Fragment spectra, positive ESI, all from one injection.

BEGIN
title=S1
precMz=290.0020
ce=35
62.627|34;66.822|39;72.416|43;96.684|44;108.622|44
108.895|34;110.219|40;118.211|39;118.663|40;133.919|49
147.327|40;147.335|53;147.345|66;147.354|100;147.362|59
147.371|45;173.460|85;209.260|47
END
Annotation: Tentative composition C10H9N3NaO2S2+. Another ion of the same compound would help confirm this. Some main peaks are unassigned, so the spectrum may be mixed. RT = 8.0 min

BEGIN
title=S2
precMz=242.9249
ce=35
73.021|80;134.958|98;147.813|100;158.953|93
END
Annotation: Likely inorganic or metal-containing ion. RT = 8.3 min

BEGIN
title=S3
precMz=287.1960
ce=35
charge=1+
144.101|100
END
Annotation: The ion is C14H27N2O4+. A better scan would help confirm this. RT = 8.4 min.
Peaks:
- 144.101 C7H14NO2+

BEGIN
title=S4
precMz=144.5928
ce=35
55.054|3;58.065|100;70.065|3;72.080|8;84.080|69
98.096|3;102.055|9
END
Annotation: Not annotated. The spectrum may be mixed. RT = 8.4 min

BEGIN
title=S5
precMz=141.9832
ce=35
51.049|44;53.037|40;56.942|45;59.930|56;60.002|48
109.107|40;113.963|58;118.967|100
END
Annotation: Likely inorganic or metal-containing ion. A better scan would help confirm this. The spectrum may be mixed. RT = 8.4 min

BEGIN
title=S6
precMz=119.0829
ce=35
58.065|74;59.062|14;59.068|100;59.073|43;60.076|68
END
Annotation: No confident match or formula. The spectrum may be mixed. RT = 8.4 min

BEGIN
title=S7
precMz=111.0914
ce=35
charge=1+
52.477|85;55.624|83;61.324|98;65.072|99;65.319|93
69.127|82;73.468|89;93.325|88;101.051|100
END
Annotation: The ion is C6H11N2+. A better scan would help confirm this. Some main peaks are unassigned, so the spectrum may be mixed. RT = 8.7 min

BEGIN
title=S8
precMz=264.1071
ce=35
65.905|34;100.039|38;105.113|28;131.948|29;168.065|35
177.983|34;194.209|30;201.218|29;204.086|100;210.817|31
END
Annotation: Tentative composition C10H18NO7+. Some main peaks are unassigned, so the spectrum may be mixed. RT = 8.7 min

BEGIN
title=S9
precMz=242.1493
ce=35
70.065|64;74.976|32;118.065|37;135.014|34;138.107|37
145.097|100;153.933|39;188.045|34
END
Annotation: Ion C11H20N3O3+, likely [M+H]+ of C11H19N3O3; structure open. Class: Carboxylic acids and derivatives. A better scan would help confirm this. The spectrum may be mixed. RT = 8.9 min.
Peaks:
- 145.097 C6H13N2O2+ (C5H7NO lost)
- 118.065 C8H8N+
- 70.065 C4H8N+

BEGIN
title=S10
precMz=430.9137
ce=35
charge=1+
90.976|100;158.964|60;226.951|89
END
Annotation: Probably not a sample metabolite as such: salt cluster ion, C6H6O12Na7+. RT = 9.0 min

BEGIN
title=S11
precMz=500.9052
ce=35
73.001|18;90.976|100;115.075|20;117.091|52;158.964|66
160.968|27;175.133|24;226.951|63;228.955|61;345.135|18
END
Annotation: Likely inorganic or metal-containing ion. The spectrum may be mixed. RT = 9.0 min

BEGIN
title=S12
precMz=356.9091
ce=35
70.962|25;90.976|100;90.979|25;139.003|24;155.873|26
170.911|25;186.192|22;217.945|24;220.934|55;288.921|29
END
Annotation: Likely inorganic or metal-containing ion. RT = 9.7 min

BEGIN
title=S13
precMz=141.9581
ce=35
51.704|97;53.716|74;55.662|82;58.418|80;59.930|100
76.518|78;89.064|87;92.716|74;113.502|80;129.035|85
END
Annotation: Likely inorganic or metal-containing ion. A better scan would help confirm this. RT = 9.7 min

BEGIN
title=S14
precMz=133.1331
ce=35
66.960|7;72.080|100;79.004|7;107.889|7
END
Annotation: Ion C6H17N2O+, likely [M+H]+ of C6H16N2O; structure open. Class: Organonitrogen compounds. The spectrum may be mixed. RT = 9.9 min.
Peaks:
- 72.080 C4H10N+ (C2H7NO lost)

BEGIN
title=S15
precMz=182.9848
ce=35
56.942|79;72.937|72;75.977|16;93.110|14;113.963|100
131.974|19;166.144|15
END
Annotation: Likely inorganic or metal-containing ion. The spectrum may be mixed. RT = 10.0 min

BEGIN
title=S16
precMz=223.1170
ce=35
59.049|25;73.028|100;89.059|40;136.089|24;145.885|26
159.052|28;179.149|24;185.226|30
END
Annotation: Tentative composition C9H19O6+. RT = 10.4 min.
Peaks:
- 89.059 C4H9O2+
- 73.028 C3H5O2+
- 59.049 C3H7O+

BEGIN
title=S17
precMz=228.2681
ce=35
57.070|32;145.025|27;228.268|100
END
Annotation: Tentative composition C15H34N+. A better scan would help confirm this. RT = 10.5 min.
Peaks:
- 228.268 C15H34N+ (precursor)
- 57.070 C4H9+

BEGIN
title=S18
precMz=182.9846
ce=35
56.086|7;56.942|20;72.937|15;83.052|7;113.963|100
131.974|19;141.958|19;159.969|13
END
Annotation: Likely inorganic or metal-containing ion. RT = 10.8 min

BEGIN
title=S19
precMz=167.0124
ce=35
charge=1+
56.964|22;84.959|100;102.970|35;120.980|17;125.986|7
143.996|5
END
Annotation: Probably not a sample metabolite as such: calcium adduct ion, CaC5H7N2O2+. RT = 11.5 min

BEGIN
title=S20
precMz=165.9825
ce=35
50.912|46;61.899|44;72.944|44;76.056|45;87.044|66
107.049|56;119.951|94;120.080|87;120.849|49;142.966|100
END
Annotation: Likely inorganic or metal-containing ion. A better scan would help confirm this. RT = 14.2 min

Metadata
Source: Homo sapiens
Instrument: Obitrap ID-X Tribrid
Decomposition stage: Skeletonised
Method: HILIC, positive ESI, metabolomics
Clinical group: deceased body donor
Material: tibial bone
Time: 872 days post-mortem
Data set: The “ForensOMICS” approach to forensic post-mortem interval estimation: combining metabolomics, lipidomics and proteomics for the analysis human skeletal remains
